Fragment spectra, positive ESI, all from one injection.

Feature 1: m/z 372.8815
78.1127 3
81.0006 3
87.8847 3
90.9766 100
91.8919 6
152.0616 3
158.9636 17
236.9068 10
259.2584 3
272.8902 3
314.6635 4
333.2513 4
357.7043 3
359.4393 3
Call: Likely inorganic or metal-containing ion. Confidence 0.80. RT = 4.8 min

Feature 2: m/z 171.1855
72.0810 8 C4H10N+ (C6H13N lost)
86.0965 5 C5H12N+ (C5H11N lost)
88.9526 11
89.0710 4
100.1120 100 C6H14N+ (C4H9N lost)
101.1154 7
113.1074 6 C6H13N2+ (C4H10 lost)
128.1436 6 C8H18N+ (C2H5N lost)
142.1465 23
171.1855 9 precursor
Call: C10H23N2+; most likely C10H22N2 as [M+H]+. No structure assigned. Confidence 0.88. RT = 4.8 min.
Chance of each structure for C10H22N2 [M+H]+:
- N,N,N',N'-tetraethylethene-1,2-diamine, CCN(C=CN(CC)CC)CC 0.17
- something else 0.83

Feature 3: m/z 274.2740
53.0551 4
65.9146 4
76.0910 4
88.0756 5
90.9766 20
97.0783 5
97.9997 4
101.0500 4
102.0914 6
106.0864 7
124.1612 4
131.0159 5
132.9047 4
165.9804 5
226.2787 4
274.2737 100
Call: Ion formula probably C16H36NO2+. RT = 4.6 min

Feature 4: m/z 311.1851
57.0702 11 C4H9+
84.9126 2
84.9596 2
90.9767 6
107.9668 3
111.0440 2
153.0546 9 C8H9O3+
174.9380 2
181.0493 3
191.1064 4
207.0288 4
209.1173 100 C12H17O3+
210.1206 15
225.0392 4
237.1119 76 C13H17O4+ (C4H10O lost)
238.1153 12
248.9003 9
255.1224 16 C13H19O5+ (C4H8 lost)
256.1261 3
279.9880 2
293.1741 6 C17H25O4+ (H2O lost)
311.1842 5 precursor
Call: C17H27O5+; most likely C17H26O5 as [M+H]+. No structure assigned. Confidence 0.81. RT = 4.5 min

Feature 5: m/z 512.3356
60.0812 7 C3H10N+
86.0964 19 C5H12N+
86.1036 5
89.0595 6 C4H9O2+
96.8712 5
103.8946 4
104.1070 100 C5H14NO+
105.1105 6
113.9421 5
125.0000 9 C2H6O4P+
133.0859 8 C6H13O3+
184.0734 69 C5H15NO4P+
246.8150 4
334.1014 5
Call: A weak lead: LPC 16:0;O, C24H50NO8P, [M+H]+. Confidence 0.97. RT = 4.9 min

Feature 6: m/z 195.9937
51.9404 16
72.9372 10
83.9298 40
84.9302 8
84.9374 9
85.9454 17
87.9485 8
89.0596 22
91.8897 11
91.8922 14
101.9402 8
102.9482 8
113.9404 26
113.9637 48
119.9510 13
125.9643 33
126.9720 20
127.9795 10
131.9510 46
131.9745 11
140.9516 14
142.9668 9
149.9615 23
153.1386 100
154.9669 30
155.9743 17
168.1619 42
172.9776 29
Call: Likely inorganic or metal-containing ion. Confidence 0.80. RT = 4.5 min

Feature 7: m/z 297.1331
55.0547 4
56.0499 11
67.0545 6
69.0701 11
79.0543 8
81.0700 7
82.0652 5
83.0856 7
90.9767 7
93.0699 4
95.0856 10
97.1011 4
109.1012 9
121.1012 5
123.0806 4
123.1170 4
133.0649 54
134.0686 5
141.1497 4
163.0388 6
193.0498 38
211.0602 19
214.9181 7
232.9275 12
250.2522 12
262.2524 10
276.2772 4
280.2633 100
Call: Ion formula probably C15H21O6+. The call may need more than this one scan. Much of the strong signal is not assigned to this ion. RT = 4.6 min

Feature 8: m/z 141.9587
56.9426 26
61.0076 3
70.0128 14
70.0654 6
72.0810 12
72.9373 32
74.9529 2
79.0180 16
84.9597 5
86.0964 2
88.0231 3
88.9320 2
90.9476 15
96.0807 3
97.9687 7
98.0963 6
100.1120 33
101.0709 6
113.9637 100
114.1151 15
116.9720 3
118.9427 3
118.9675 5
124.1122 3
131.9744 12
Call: Likely inorganic or metal-containing ion. Confidence 0.80. RT = 4.8 min

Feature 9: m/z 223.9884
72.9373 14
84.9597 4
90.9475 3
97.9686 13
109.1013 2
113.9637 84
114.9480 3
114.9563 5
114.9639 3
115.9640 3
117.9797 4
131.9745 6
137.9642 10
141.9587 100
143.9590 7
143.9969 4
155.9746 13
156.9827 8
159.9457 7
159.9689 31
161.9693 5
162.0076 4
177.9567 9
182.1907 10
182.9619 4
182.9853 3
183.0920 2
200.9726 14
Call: Likely inorganic or metal-containing ion. Confidence 0.80. RT = 4.6 min

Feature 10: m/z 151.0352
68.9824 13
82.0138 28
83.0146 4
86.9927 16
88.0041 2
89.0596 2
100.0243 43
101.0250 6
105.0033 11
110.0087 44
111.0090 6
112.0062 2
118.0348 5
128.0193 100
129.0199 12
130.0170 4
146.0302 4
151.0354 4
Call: Reads as magnesium adduct ion (MgC5H7N2O2+). Confidence 0.79. RT = 4.7 min

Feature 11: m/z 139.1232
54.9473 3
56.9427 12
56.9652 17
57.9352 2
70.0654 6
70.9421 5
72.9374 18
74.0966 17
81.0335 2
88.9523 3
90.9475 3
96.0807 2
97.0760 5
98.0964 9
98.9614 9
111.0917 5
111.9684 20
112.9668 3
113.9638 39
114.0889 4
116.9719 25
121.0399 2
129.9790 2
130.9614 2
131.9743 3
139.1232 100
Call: Ion formula probably C8H15N2+. The call may need more than this one scan. Much of the strong signal is not assigned to this ion. RT = 4.7 min

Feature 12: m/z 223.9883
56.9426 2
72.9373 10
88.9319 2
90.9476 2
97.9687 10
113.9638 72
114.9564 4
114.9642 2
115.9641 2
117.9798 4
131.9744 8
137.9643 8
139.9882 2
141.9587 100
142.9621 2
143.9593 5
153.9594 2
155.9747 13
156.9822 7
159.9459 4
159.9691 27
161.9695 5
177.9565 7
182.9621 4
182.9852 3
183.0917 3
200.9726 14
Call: Likely inorganic or metal-containing ion. Confidence 0.80. RT = 4.9 min

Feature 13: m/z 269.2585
55.0546 6 C4H7+
57.0703 6 C4H9+
61.0400 11
61.9609 4
64.9870 3
69.0701 10 C5H9+
71.0857 5 C5H11+
73.0398 71 C2H5N2O+
80.9482 4
81.0700 5 C6H9+
82.0467 4
83.0856 13 C6H11+
91.8916 7
97.1010 9 C7H13+
98.9582 4
109.1012 6 C8H13+
111.1168 4 C8H15+
134.0968 6 C9H12N+
204.7851 4
226.2526 11 C15H32N+ (HNCO lost)
269.2585 100 precursor
Call: C16H33N2O+; most likely C16H32N2O as [M+H]+. No structure assigned. Confidence 0.80. RT = 4.7 min

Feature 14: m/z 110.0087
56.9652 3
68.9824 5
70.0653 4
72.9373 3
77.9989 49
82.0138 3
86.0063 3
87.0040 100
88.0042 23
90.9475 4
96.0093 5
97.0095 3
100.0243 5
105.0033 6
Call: Reads as magnesium adduct ion (MgC3H4NO2+). Confidence 0.94. RT = 4.9 min

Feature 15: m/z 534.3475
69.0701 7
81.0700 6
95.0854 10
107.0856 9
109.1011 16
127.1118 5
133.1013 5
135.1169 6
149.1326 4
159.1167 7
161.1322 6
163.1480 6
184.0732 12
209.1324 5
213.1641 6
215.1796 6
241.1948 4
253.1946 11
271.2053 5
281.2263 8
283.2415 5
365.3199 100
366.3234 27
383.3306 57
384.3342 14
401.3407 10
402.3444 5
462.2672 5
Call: Ion formula probably C27H52NO7S+. This scan alone may not settle the call. RT = 4.5 min

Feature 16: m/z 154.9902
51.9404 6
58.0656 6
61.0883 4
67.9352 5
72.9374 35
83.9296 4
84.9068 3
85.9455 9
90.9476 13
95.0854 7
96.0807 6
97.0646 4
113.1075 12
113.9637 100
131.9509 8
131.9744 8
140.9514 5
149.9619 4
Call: Likely inorganic or metal-containing ion. Confidence 0.80. RT = 4.5 min

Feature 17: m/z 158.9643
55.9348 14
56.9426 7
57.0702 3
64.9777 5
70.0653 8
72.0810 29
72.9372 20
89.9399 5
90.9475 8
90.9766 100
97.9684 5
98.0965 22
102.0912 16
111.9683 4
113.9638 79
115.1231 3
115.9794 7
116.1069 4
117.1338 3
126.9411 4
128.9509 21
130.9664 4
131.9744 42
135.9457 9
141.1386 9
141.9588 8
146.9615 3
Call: Likely inorganic or metal-containing ion. Confidence 0.80. RT = 4.7 min

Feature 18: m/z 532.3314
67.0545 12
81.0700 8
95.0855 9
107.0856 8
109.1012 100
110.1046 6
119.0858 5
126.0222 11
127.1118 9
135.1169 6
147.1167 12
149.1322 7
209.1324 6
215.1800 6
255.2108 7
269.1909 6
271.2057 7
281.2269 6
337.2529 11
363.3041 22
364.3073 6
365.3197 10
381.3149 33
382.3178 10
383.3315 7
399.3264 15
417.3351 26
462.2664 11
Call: Fragments with one fitting formula: 149.1322 C11H17+, 147.1167 C11H15+, 135.1169 C10H15+, 127.1118 C8H15O+, 119.0858 C9H11+, 109.1012 C8H13+, 107.0856 C8H11+, 95.0855 C7H11+, 81.0700 C6H9+, 67.0545 C5H7+. No confident formula. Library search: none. RT = 4.5 min

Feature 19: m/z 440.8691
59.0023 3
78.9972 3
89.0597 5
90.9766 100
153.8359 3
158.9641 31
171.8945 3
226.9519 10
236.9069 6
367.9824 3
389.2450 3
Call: Likely inorganic or metal-containing ion. Confidence 0.80. RT = 4.8 min

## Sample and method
Organism: Mus sp.
Mass spectrometer: Q Exactive
Preparation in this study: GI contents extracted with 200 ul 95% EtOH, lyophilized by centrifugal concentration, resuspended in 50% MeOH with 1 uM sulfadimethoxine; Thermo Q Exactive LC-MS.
Material: small intestine lumen contents
Dataset: Mice GI lumen contents
MassIVE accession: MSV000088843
